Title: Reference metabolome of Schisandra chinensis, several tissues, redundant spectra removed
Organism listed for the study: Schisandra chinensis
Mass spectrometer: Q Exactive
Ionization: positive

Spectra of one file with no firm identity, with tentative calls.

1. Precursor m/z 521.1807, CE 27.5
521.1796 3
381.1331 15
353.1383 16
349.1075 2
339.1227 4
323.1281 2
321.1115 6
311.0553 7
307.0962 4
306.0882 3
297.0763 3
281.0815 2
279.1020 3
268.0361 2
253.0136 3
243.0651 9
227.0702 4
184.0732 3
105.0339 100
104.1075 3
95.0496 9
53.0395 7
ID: Likely formula C29H28O9 ([M+H]+, ion C29H29O9+). Confidence 0.74.

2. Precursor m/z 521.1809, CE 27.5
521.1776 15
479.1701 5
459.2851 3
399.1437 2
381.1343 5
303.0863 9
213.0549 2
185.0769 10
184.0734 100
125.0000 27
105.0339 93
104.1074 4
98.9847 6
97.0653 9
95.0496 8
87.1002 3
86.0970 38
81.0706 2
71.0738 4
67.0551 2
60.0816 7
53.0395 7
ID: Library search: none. No confident formula. Low-mass fragments fit 97.0653 C6H9O+, 95.0496 C6H7O+, 86.0970 C5H12N+.

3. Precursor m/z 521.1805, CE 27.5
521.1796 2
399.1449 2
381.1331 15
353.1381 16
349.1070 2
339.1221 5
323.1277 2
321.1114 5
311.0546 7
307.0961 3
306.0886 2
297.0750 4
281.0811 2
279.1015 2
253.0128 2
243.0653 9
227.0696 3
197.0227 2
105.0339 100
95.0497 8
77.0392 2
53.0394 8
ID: Likely formula C29H28O9 ([M+H]+, ion C29H29O9+). Confidence 0.74.

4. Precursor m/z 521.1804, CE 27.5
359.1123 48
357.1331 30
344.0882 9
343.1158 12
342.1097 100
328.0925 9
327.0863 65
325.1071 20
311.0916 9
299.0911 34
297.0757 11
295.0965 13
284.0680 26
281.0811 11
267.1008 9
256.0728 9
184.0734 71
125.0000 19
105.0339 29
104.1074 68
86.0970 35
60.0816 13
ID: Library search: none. No confident formula. Low-mass fragments fit 104.1074 C5H14NO+, 86.0970 C5H12N+. Often a marker: 104.1074 (choline); isomers are possible.

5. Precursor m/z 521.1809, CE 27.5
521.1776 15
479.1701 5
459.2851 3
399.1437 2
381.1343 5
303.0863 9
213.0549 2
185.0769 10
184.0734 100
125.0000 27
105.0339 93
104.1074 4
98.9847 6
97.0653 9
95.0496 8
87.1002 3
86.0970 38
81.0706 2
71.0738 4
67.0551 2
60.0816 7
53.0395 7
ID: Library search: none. No confident formula. Low-mass fragments fit 97.0653 C6H9O+, 95.0496 C6H7O+, 86.0970 C5H12N+.

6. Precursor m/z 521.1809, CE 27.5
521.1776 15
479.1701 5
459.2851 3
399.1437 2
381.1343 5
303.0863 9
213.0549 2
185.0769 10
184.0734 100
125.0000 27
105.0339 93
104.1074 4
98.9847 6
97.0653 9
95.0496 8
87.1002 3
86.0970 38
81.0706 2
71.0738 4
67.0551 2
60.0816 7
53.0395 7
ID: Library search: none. No confident formula. Low-mass fragments fit 97.0653 C6H9O+, 95.0496 C6H7O+, 86.0970 C5H12N+.

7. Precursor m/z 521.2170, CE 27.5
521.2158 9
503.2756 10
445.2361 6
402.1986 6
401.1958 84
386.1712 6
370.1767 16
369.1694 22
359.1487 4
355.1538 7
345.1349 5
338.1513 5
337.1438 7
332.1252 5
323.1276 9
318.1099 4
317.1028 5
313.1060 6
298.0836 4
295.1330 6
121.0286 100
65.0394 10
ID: Likely formula C30H32O8 ([M+H]+, ion C30H33O8+). Likely class: Tannins. Confidence 0.84.

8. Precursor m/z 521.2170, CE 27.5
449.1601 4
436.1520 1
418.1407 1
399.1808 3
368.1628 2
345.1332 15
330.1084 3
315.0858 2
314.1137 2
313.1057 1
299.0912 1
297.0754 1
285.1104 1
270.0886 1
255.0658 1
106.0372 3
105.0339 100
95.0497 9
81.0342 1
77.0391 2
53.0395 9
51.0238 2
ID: Tentative composition C30H33O8+. Confidence 0.73.

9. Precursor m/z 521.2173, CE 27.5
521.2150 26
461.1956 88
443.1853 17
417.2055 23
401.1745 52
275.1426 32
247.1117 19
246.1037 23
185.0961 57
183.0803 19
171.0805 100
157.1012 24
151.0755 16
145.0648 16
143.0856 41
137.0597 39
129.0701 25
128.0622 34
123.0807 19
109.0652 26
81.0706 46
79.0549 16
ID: Tentative composition C30H33O8+. Confidence 0.60.

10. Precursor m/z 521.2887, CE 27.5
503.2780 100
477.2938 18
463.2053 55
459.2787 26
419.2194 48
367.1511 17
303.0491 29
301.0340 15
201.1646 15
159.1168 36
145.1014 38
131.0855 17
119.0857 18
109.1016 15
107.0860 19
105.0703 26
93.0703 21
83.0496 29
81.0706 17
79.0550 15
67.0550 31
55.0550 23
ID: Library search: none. No confident formula. Mass differences fit H2O to 503.2780. Low-mass fragments fit 159.1168 C12H15+, 145.1014 C11H13+, 83.0496 C5H7O+.

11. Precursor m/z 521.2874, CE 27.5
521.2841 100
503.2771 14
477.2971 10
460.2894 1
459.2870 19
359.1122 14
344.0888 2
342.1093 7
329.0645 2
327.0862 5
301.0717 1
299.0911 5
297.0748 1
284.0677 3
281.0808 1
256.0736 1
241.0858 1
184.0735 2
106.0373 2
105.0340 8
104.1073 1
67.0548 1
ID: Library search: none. No confident formula. Mass differences fit H2O to 503.2771. Low-mass fragments fit 104.1073 C5H14NO+, 67.0548 C5H7+.

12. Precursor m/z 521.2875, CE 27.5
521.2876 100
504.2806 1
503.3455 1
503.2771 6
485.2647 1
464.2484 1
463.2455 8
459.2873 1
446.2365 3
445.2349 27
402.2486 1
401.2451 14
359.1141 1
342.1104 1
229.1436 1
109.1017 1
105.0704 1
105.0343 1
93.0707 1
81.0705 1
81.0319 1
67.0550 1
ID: Tentative composition C30H42NaO6+. Confidence 0.81.

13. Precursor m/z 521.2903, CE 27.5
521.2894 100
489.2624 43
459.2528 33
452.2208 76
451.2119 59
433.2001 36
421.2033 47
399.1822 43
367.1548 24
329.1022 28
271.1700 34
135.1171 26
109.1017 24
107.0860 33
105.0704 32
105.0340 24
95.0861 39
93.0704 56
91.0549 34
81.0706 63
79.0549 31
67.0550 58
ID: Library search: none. No confident formula. Low-mass fragments fit 95.0861 C7H11+, 93.0704 C7H9+, 91.0549 C7H7+. Often a marker: 91.0549 (benzyl or tropylium); isomers are possible.

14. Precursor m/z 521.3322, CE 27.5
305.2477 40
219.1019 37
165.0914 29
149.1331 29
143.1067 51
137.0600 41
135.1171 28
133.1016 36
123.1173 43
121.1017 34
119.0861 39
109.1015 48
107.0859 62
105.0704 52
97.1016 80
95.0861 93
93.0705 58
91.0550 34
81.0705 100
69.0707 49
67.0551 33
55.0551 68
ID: Likely formula C26H48O10 ([M+H]+, ion C26H49O10+). Confidence 0.73.

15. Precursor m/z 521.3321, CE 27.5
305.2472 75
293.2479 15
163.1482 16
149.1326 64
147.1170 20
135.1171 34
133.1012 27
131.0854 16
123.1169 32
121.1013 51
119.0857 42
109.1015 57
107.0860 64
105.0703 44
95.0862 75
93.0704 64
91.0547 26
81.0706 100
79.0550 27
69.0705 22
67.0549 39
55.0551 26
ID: Likely formula C26H48O10 ([M+H]+, ion C26H49O10+). Confidence 0.75.

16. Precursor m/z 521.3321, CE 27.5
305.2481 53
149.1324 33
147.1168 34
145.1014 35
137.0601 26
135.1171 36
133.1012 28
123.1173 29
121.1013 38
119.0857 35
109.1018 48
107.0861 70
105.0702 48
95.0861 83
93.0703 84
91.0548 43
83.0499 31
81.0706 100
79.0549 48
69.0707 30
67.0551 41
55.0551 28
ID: Likely formula C26H48O10 ([M+H]+, ion C26H49O10+). Confidence 0.73.

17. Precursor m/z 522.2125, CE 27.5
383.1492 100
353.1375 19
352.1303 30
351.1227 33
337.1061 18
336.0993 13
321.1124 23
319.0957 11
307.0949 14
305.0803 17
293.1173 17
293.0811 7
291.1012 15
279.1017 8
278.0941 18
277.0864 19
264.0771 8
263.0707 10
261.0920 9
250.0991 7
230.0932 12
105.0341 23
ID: Tentative composition C29H32NO8+. Confidence 0.60.

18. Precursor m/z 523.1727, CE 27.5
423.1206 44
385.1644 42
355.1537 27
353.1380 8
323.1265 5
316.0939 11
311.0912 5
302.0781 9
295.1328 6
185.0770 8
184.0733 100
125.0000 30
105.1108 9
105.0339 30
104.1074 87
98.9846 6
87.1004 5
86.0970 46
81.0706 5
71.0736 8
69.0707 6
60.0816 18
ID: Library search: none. No confident formula. Low-mass fragments fit 104.1074 C5H14NO+, 86.0970 C5H12N+. Often a marker: 104.1074 (choline); isomers are possible.

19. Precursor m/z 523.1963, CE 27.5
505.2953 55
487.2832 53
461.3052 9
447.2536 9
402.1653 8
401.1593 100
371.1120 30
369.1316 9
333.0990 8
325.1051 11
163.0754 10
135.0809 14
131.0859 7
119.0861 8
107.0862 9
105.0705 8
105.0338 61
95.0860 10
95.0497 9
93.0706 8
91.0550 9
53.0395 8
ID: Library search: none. No confident formula. Low-mass fragments fit 135.0809 C9H11O+, 95.0860 C7H11+, 95.0497 C6H7O+.

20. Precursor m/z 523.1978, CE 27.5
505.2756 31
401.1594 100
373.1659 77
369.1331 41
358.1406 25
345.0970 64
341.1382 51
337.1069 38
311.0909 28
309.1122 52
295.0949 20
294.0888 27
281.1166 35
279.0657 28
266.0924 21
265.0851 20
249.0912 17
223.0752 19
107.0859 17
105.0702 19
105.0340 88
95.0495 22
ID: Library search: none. No confident formula. Low-mass fragments fit 107.0859 C8H11+, 105.0702 C8H9+, 95.0495 C6H7O+.

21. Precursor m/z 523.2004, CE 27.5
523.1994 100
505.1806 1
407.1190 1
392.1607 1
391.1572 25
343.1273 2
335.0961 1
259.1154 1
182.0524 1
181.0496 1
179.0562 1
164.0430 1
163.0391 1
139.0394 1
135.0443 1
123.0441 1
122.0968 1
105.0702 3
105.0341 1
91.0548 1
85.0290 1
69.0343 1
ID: Tentative composition C20H36NaO14+. Confidence 0.53.

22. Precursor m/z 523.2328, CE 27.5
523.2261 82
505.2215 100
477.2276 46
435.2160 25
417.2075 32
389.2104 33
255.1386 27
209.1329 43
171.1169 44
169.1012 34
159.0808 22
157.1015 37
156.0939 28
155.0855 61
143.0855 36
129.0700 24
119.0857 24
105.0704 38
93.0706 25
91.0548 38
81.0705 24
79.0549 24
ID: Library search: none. Ranked ion formulas (unconfirmed): C30H35O8+ 0.86; C22H39N2O10S+ 0.09. Mass differences fit CH2O2 to 477.2276. Low-mass fragments fit 171.1169 C13H15+, 155.0855 C12H11+, 91.0548 C7H7+. Often a marker: 91.0548 (benzyl or tropylium); isomers are possible.
